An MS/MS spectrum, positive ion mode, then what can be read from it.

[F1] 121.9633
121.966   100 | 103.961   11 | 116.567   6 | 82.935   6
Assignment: Reads as inorganic or metal-containing ion. A better scan would help confirm this. tR 617 s.

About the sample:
Organism: Homo sapiens
Instrument: maXis impact HD
Sample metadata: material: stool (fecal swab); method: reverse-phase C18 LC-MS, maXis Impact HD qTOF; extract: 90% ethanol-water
Data set: American Gut Phase 1 - Metabolomics
